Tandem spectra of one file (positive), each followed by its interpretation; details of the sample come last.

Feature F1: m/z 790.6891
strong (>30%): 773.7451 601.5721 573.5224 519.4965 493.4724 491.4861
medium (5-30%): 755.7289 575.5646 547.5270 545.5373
The ion is C49H92NO6+. This scan alone may not settle the call. Retention time: 67.3 min.

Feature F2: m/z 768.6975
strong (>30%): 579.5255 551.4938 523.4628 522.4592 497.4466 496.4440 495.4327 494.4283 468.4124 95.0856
The ion is C47H92NO6+. What was isolated is the M+2 isotope of that ion. Retention time: 68.0 min.

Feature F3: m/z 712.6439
strong (>30%): 579.6091 [C39H79O2+] 439.4409 411.3830 [C26H51O3+]
medium (5-30%): 607.6524
weak (<5%): 580.3205 551.6079 412.1302
C43H86NO6+; most likely C43H82O6 as [M+NH4]+. No structure assigned. This scan alone may not settle the call. Retention time: 67.2 min.

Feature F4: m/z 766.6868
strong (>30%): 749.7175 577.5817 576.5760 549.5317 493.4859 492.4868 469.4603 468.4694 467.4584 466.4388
The ion is C47H92NO6+. This scan alone may not settle the call. Retention time: 67.1 min.

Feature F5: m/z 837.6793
strong (>30%): 778.6080 [C44H86NNaO6P+ (loss of C3H9N)] 654.6155
medium (5-30%): 146.9817 [C2H5NaO4P+]
weak (<5%): 837.6795 [C47H95N2NaO6P+ precursor] 653.5956 632.6329 614.6229
Probably SM 42:1;O2, C47H95N2O6P, as [M+Na]+. Retention time: 67.3 min.

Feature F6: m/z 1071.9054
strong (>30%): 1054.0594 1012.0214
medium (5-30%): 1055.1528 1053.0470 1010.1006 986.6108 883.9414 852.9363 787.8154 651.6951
Best ion formula, uncertain: C72H120NaO4+. This ion alone may not settle the call. Much of the strong signal is not assigned to this ion. Retention time: 65.4 min.

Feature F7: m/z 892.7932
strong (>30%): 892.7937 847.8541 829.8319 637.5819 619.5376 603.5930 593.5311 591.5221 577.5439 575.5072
Best ion formula, uncertain: C55H106NO7+. This ion alone may not settle the call. Retention time: 66.2 min.

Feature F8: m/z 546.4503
strong (>30%): 529.5047 447.3965 [C33H51+ (loss of CH9NO4)]
medium (5-30%): 528.5768 527.5952 501.4391 483.4511 446.7729
weak (<5%): 489.4941 487.5604 448.3000
Best ion formula, uncertain: C34H60NO4+. Retention time: 66.2 min.

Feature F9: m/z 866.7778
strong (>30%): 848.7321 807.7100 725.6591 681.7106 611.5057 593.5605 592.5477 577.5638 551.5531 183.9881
Best ion formula, uncertain: C53H104NO7+. This ion alone may not settle the call. Retention time: 66.2 min.

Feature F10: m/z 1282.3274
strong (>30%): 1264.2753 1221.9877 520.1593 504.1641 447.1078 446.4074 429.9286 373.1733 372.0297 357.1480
Best ion formula, uncertain: C63H58Cl2N9O17+. Retention time: 65.5 min.

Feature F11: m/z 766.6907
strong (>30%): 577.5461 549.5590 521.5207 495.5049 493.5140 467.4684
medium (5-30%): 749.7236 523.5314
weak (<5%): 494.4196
The ion is C47H92NO6+. This scan alone may not settle the call. Retention time: 68.1 min.

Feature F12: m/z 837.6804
strong (>30%): 778.6077 [C44H86NNaO6P+ (loss of C3H9N)] 654.6152
medium (5-30%): 146.9817 [C2H5NaO4P+]
weak (<5%): 837.6710 653.5980 632.6331 614.6215
Probably SM 42:1;O2, C47H95N2O6P, as [M+Na]+. Retention time: 66.0 min.

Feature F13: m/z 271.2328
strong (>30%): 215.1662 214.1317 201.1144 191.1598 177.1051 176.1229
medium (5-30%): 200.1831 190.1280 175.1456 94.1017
No formula scored well. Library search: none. Retention time: 65.5 min.

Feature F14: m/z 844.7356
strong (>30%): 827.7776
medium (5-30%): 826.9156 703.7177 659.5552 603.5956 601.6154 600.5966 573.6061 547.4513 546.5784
Best ion formula, uncertain: C53H98NO6+. Much of the strong signal is not assigned to this ion. Retention time: 67.5 min.

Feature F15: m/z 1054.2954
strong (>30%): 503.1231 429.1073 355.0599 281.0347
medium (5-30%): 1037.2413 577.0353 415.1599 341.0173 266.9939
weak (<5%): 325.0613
Reads as siloxane background ion. This scan alone may not settle the call. Retention time: 67.7 min.

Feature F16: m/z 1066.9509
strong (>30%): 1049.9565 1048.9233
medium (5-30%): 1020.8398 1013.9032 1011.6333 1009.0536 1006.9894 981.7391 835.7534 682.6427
Best ion formula, uncertain: C72H124NO4+. This ion alone may not settle the call. Retention time: 65.4 min.

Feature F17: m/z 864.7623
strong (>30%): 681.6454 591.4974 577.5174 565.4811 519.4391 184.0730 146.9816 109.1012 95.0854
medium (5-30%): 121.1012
Small ions: 121.1012 C9H13+, 109.1012 C8H13+, 95.0854 C7H11+. No formula scored well. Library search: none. Retention time: 66.7 min.

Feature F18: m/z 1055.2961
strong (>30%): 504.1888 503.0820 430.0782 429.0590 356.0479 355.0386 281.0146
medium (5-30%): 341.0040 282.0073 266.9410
Reads as siloxane background ion. This scan alone may not settle the call. Retention time: 67.7 min.

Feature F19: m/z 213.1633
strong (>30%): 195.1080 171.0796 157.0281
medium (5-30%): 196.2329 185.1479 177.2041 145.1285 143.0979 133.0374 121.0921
The ion is C16H21+. This scan alone may not settle the call. Much of the strong signal is not assigned to this ion. Retention time: 65.5 min.

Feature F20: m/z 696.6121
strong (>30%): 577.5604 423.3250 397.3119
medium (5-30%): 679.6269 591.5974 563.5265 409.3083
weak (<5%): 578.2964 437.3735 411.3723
The ion is C42H82NO6+. This scan alone may not settle the call. Much of the strong signal is not assigned to this ion. Retention time: 65.0 min.

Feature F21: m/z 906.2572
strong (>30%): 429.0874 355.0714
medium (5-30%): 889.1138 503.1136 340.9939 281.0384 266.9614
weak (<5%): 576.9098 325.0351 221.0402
Reads as siloxane background ion. This scan alone may not settle the call. Retention time: 65.7 min.

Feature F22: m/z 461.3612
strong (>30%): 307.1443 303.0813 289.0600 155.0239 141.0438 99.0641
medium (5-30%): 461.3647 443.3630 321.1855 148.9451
The ion is C29H49O4+. This scan alone may not settle the call. Much of the strong signal is not assigned to this ion. Retention time: 67.6 min.

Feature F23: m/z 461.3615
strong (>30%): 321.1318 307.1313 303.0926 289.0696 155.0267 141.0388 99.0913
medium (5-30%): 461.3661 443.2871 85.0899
The ion is C29H49O4+. This scan alone may not settle the call. Much of the strong signal is not assigned to this ion. Retention time: 66.2 min.

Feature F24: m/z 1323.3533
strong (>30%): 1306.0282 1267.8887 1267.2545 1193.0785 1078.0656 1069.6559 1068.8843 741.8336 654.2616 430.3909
Best ion formula, uncertain: C65H61Cl2N10O17+. This ion alone may not settle the call. Much of the strong signal is not assigned to this ion. Retention time: 65.7 min.

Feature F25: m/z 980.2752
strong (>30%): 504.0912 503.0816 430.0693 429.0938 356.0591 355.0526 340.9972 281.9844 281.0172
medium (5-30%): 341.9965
Reads as siloxane background ion. This scan alone may not settle the call. Retention time: 66.8 min.

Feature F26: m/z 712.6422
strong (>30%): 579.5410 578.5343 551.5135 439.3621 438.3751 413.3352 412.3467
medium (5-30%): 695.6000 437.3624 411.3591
Best ion formula, uncertain: C43H86NO6+. This scan alone may not settle the call. Retention time: 65.6 min.

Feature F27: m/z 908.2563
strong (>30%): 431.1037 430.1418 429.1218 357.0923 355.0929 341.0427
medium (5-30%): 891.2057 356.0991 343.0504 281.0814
Reads as siloxane background ion. This scan alone may not settle the call. Retention time: 65.7 min.

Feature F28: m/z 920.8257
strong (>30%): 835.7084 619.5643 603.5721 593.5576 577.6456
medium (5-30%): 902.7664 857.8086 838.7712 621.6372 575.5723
A weak lead: HexCer 51:1;O2, C57H111NO8, [M+H-H2O]+. Retention time: 67.4 min.

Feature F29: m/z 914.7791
strong (>30%): 869.7477 [C55H99NO6+•] 855.6577
medium (5-30%): 897.7482 896.8804 868.8334 615.5179 [C36H71O7+] 613.5085 [C39H67NO4+•] 589.4879 587.4997 575.5223 [C34H71O6+]
Best ion formula, uncertain: C57H104NO7+. This spectrum alone may not be enough to confirm it. Retention time: 65.0 min.

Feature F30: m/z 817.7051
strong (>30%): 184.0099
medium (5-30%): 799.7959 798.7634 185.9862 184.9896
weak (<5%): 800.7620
Best ion formula, uncertain: C47H96N2O6P+. What was isolated is the M+2 isotope of that ion. Retention time: 67.1 min.

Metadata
Organism or sample type: Mus musculus
Instrument: LTQ Orbitrap Velos Pro
Method: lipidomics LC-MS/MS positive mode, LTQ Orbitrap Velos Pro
Time: 2 days
Material: lung
Dataset: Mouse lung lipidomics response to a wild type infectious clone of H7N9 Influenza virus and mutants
Tags: omics, lipidomics, H7N9
